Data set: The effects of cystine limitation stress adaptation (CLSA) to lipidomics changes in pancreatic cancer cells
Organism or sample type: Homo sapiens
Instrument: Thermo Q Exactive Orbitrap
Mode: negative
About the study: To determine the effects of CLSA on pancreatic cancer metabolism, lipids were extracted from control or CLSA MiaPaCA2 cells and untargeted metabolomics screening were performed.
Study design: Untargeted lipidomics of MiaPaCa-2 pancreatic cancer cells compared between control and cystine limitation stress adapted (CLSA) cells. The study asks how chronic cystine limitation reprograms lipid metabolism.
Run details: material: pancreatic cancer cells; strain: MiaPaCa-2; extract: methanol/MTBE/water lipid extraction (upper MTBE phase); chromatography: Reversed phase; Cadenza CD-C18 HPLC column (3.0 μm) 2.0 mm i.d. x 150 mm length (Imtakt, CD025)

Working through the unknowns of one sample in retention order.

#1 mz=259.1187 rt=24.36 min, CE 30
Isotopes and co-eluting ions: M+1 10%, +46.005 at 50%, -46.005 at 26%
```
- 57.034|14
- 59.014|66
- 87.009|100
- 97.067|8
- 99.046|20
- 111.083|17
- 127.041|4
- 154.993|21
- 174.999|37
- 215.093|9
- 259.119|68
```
Ion formula probably C12H19O6-.
Peak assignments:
57.034 C3H5O-
59.014 C2H3O2-
87.009 C3H3O3- (loss of C9H16O3)
97.067 C6H9O- (loss of C6H10O5)
99.046 C5H7O2- (loss of C7H12O4)
111.083 C7H11O- (loss of C5H8O5)
127.041 C6H7O3- (loss of C6H12O3)
215.093 C10H15O5- (loss of C2H4O)
259.119 C12H19O6- precursor

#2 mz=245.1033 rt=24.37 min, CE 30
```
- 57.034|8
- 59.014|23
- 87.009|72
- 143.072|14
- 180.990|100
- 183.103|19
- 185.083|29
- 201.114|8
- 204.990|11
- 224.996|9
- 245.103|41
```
The ion is C11H17O6-. The spectrum may be mixed.
Peak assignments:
57.034 C3H5O- (loss of C8H12O5)
59.014 C2H3O2- (loss of C9H14O4)
87.009 C3H3O3- (loss of C8H14O3)
143.072 C7H11O3- (loss of C4H6O3)
183.103 C10H15O3- (loss of CH2O3)
185.083 C9H13O4- (loss of C2H4O2)
201.114 C10H17O4- (loss of CO2)
245.103 C11H17O6- precursor

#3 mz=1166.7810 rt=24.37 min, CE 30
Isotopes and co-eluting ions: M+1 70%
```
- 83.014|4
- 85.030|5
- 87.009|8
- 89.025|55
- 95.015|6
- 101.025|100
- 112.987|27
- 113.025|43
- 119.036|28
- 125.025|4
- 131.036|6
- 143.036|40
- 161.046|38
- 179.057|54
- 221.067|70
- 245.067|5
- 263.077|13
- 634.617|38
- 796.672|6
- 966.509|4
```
Tentatively CCCCCCCCCCCCCCC=CC(O)C(COC1OC(COC2OC(CO)C(OC3OC(CO)C(O)C(O)C3O)C(O)C2O)C(O)C(O)C1O)NC(=O)CCCCCCCCCCCCCCCCCCCCC or a related isomer (C59H111NO18, [M+HCOO]-). Class: Sphingolipids.
Possible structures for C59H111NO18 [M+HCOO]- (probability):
CCCCCCCCCCCCCCC=CC(O)C(COC1OC(COC2OC(CO)C(OC3OC(CO)C(O)C(O)C3O)C(O)C2O)C(O)C(O)C1O)NC(=O)CCCCCCCCCCCCCCCCCCCCC: 15%
CCCCCCCCCCCCCC=CC(O)C(COC1OC(CO)C(OC2OC(CO)C(OC3OC(CO)C(O)C(O)C3O)C(O)C2O)C(O)C1O)NC(=O)CCCCCCCCCCCCCCCCCCCCCC: 5%
CCCCCCCCCCCCCCCCCCCCCC(=O)NC(COC1OC(COC2OC(COC3OC(CO)C(O)C(O)C3O)C(O)C(O)C2O)C(O)C(O)C1O)C(O)C=CCCCCCCCCCCCC(C)C: 4%
CCCCCCCCCCCCCCCCCCCC=CC(O)C(COC1OC(CO)C(OC2OC(CO)C(OC3OC(CO)C(O)C(O)C3O)C(O)C2O)C(O)C1O)NC(=O)CCCCCCCCCCCCCCCC: 4%
other: 72%
Peak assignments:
83.014 C4H3O2-
85.030 C4H5O2-
87.009 C3H3O3-
89.025 C3H5O3-
95.015 C5H3O2-
101.025 C4H5O3-
113.025 C5H5O3-
119.036 C4H7O4-
125.025 C6H5O3-
131.036 C5H7O4-
143.036 C6H7O4-
161.046 C6H9O5-
179.057 C6H11O6-
221.067 C8H13O7-
245.067 C10H13O7-
263.077 C10H15O8-

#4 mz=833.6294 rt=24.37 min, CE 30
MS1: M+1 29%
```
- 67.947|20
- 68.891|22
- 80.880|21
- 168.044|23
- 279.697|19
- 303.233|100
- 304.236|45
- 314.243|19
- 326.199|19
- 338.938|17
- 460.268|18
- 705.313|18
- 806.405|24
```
Ion formula probably C49H87NO7P-. The selected precursor is its M+1 isotope peak.

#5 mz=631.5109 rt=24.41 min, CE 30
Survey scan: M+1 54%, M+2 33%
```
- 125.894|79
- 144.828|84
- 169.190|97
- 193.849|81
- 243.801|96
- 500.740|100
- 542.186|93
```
Reads as inorganic or metal-containing ion.

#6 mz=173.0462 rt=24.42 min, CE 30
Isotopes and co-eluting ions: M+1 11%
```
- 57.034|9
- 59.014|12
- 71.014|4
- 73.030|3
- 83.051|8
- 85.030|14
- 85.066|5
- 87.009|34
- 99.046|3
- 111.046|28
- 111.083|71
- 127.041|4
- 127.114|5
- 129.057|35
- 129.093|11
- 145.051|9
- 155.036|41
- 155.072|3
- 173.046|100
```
The ion is C7H9O5-.
Peak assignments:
57.034 C3H5O- (loss of C4H4O4)
59.014 C2H3O2- (loss of C5H6O3)
71.014 C3H3O2- (loss of C4H6O3)
73.030 C3H5O2- (loss of C4H4O3)
83.051 C5H7O- (loss of C2H2O4)
85.030 C4H5O2- (loss of C3H4O3)
85.066 C5H9O- (loss of C2O4)
87.009 C3H3O3- (loss of C4H6O2)
99.046 C5H7O2- (loss of C2H2O3)
111.046 C6H7O2- (loss of CH2O3)
127.041 C6H7O3- (loss of CH2O2)
129.057 C6H9O3- (loss of CO2)
145.051 C6H9O4- (loss of CO)
155.036 C7H7O4- (loss of H2O)
173.046 C7H9O5- precursor

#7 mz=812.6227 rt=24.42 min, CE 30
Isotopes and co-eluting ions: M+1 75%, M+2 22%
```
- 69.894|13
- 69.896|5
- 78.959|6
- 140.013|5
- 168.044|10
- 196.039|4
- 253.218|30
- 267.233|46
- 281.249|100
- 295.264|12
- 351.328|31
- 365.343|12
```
Likely formula C46H88NO8P ([M-H]-, ion C46H87NO8P-). Class: Glycerophospholipids.
Peak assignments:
78.959 O3P-
140.013 C2H7NO4P-
168.044 C4H11NO4P-
196.039 C5H11NO5P-
253.218 C16H29O2-
267.233 C17H31O2-
281.249 C18H33O2-
295.264 C19H35O2-
351.328 C23H43O2-
365.343 C24H45O2-

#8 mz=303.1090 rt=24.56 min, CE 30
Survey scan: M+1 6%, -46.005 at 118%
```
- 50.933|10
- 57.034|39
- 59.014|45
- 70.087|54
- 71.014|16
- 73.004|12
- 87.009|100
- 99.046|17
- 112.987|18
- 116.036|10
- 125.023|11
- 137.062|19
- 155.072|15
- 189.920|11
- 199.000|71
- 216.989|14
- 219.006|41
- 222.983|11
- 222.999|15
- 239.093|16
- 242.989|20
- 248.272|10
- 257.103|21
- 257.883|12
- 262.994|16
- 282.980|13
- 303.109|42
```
The ion is C13H19O8-.
